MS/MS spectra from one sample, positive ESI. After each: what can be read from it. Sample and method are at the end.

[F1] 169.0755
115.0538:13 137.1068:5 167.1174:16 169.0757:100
The ion is C11H9N2+. Eluted at 3.8 min.

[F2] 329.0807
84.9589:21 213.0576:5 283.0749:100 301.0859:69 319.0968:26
Mass differences fit CO to 301.0859, CH2O2 to 283.0749. Formula candidates: C15H19Cl2N2O2+ (score 0.40, explains 83%). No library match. Eluted at 3.9 min.

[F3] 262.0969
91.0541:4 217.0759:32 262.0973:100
Likely formula C16H11N3O ([M+H]+, ion C16H12N3O+). Eluted at 4.7 min.
Peak formulas, by exact mass: 262.0973 C16H12N3O+ (precursor); 217.0759 C15H9N2+ loss of CH3NO; 91.0541 C7H7+ loss of C9H5N3O

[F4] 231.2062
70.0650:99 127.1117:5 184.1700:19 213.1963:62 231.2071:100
Likely formula C12H26N2O2 ([M+H]+, ion C12H27N2O2+). Eluted at 5.5 min.
Peak formulas, by exact mass: 231.2071 C12H27N2O2+ (precursor); 213.1963 C12H25N2O+ loss of H2O; 184.1700 C11H22NO+ loss of CH5NO; 127.1117 C8H15O+ loss of C4H12N2O; 70.0650 C4H8N+ loss of C8H19NO2

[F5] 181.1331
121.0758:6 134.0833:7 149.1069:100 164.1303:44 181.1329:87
Likely formula C10H16N2O ([M+H]+, ion C10H17N2O+). Eluted at 5.6 min.
Peak formulas, by exact mass: 181.1329 C10H17N2O+ (precursor); 149.1069 C9H13N2+ loss of CH4O; 121.0758 C7H9N2+ loss of C3H8O
Chance of each structure for C10H16N2O [M+H]+: 1-oxido-2,5-di(propan-2-yl)pyrazin-1-ium, CC(C)c1c[n+]([O-])c(C(C)C)cn1 0.36; something else 0.64

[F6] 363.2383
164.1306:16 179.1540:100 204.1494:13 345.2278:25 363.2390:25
Mass differences fit H2O to 345.2278. Formula candidates: C19H31N4O3+ (score 0.78, explains 100%). The first would be C19H30N4O3 as [M+H]+. Under C19H31N4O3+: fragment formulas: 345.2278 C19H29N4O2+, 204.1494 C12H18N3+, 179.1540 C11H19N2+. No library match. Eluted at 6.9 min.

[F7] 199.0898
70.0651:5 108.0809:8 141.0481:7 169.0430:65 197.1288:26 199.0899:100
Tentative composition C9H15N2OS+. This spectrum alone may not be enough to confirm it. Eluted at 7.7 min.
Peak formulas, by exact mass: 199.0899 C9H15N2OS+ (precursor); 169.0430 C7H9N2OS+ loss of C2H6; 141.0481 C6H9N2S+ loss of C3H6O; 108.0809 C7H10N+ loss of C2H5NOS; 70.0651 C4H8N+ loss of C5H7NOS

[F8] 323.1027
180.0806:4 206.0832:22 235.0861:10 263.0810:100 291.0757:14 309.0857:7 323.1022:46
[M+H]+ of C18H14N2O4; best candidate, uncertain: COC(=O)c1cc2c([nH]c3ccccc32)c(-c2ccc(CO)o2)n1. Eluted at 8.3 min.
Peak formulas, by exact mass: 323.1022 C18H15N2O4+ (precursor); 309.0857 C17H13N2O4+ loss of CH2; 291.0757 C17H11N2O3+ loss of CH4O; 263.0810 C16H11N2O2+ loss of C2H4O2; 235.0861 C15H11N2O+ loss of C3H4O3; 180.0806 C13H10N+ loss of C5H5NO4
Chance of each structure for C18H14N2O4 [M+H]+: COC(=O)c1cc2c([nH]c3ccccc32)c(-c2ccc(CO)o2)n1 0.62; something else 0.38

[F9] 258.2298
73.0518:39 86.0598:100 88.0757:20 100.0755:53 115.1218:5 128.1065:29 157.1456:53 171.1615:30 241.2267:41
By mass alone: 115.1218 C6H15N2+. Formula candidates: C12H28N5O+ (score 0.16, explains 100%). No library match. Eluted at 10.3 min.

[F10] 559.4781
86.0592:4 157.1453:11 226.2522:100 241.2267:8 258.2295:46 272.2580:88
Formula candidates: C35H63N2O3+ (score 0.10, explains 100%). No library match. Eluted at 10.7 min.

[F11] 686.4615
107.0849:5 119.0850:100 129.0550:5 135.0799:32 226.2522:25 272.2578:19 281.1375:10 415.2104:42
Formula candidates: C40H64NO8+ (score 0.16, explains 100%). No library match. Eluted at 10.8 min.

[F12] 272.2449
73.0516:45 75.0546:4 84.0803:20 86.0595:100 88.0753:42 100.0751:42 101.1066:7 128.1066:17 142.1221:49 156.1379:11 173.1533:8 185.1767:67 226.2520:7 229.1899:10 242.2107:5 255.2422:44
By mass alone: 101.1066 C5H13N2+. No formula scored well. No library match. Eluted at 11.2 min.

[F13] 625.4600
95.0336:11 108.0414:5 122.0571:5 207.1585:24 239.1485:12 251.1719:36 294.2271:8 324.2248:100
Tentative composition C30H62N6NaO6+. Eluted at 11.2 min.

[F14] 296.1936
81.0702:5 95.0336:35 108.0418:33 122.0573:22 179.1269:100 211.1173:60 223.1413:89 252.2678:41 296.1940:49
Tentative composition C13H27N3NaO3+. Eluted at 11.4 min.
Peak formulas, by exact mass: 296.1940 C13H27N3NaO3+ (precursor); 223.1413 C10H20N2NaO2+ loss of C3H7NO; 81.0702 C6H9+
Chance of each structure for C13H27N3O3 [M+Na]+: N-[(2S)-2-[hydroxy(nitroso)amino]-3-methylbutyl]octanamide, CCCCCCCC(=O)NCC(C(C)C)N(O)N=O 0.12; something else 0.88

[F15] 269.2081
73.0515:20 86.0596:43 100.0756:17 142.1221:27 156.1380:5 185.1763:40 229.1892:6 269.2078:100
No formula scored well. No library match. Eluted at 11.5 min.

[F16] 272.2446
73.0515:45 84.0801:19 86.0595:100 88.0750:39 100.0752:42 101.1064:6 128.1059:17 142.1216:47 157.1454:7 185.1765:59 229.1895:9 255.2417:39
By mass alone: 101.1064 C5H13N2+. Formula candidates: C13H30N5O+ (score 0.11, explains 97%). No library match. Eluted at 12.2 min.

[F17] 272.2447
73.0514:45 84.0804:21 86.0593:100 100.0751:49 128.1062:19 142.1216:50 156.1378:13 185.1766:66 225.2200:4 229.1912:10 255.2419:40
No formula scored well. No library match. Eluted at 13.0 min.

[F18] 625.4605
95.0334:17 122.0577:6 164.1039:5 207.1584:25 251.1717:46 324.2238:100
Tentative composition C30H62N6NaO6+. Eluted at 14.3 min.

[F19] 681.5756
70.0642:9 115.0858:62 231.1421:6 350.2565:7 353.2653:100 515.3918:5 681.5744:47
Tentatively CCCCCCCCCCCCCC(CC(=O)NC(CCCN)C(=O)O)OC(=O)C(O)CCCCCCCCC1CC1CCCCCC or a related isomer (C40H76N2O6, [M+H]+). Eluted at 14.6 min.
Peak formulas, by exact mass: 681.5744 C40H77N2O6+ (precursor); 115.0858 C5H11N2O+; 70.0642 C4H8N+
Chance of each structure for C40H76N2O6 [M+H]+: CCCCCCCCCCCCCC(CC(=O)NC(CCCN)C(=O)O)OC(=O)C(O)CCCCCCCCC1CC1CCCCCC 0.32; CCCCCCCCCCCCCC(CC(=O)NC(CCCN)C(=O)O)OC(=O)CC(O)CCCCCCCC1CC1CCCCCC 0.32; something else 0.36

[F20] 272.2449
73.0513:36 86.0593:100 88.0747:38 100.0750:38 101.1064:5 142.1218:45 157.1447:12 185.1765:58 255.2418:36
By mass alone: 101.1064 C5H13N2+. Formula candidates: C13H30N5O+ (score 0.11, explains 100%). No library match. Eluted at 14.7 min.

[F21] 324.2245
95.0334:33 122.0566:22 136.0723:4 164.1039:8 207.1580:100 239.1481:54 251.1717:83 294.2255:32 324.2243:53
By mass alone: 95.0334 C3H3N4+. Formula candidates: C12H30N5O5+ (score 0.24, explains 100%). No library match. Eluted at 15.6 min.

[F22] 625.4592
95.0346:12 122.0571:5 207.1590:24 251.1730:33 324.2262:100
Tentative composition C30H62N6NaO6+. Eluted at 16.2 min.

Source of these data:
Organism or sample type: Burkholderia cenocepacia
MS platform: impact II
Preparation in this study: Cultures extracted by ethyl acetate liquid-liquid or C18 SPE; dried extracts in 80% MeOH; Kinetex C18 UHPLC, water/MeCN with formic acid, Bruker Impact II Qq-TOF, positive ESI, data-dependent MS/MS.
This injection: extract: ethyl acetate liquid-liquid; time: 48 h; strain: K56-2; medium: LB; dose: 30 uM
Dataset: Burkholderia trimethoprim SCFM2vsLB
Tags: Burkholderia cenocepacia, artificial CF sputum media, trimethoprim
